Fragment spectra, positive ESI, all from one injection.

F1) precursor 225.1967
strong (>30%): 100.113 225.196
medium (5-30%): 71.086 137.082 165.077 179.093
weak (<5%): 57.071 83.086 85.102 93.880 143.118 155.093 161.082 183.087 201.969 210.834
Fragments with one fitting formula: 100.113 C6H14N+, 85.102 C6H13+, 83.086 C6H11+, 71.086 C5H11+, 57.071 C4H9+. It comes off at 76.1 min.

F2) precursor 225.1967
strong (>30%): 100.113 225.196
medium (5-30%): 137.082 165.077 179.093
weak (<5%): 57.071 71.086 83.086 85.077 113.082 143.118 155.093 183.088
Fragments with one fitting formula: 100.113 C6H14N+, 85.077 C4H9N2+, 83.086 C6H11+, 71.086 C5H11+, 57.071 C4H9+. It comes off at 76.0 min.

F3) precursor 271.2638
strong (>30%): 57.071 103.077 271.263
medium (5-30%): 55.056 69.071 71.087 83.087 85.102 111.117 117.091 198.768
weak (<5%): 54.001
Fragments with one fitting formula: 111.117 C8H15+, 85.102 C6H13+, 83.087 C6H11+, 71.087 C5H11+, 69.071 C5H9+, 57.071 C4H9+, 55.056 C4H7+. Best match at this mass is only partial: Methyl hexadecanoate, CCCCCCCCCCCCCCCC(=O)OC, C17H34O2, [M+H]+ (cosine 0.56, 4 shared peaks). It comes off at 76.0 min.

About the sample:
Organism: Streptomyces coelicolor
Instrument: Diones UltiMate 3000
Preparation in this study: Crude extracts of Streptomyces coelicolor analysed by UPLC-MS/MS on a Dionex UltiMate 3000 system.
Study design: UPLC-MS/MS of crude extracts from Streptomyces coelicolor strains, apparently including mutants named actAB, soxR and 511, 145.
Study: Streptomyces data August 2019
Repository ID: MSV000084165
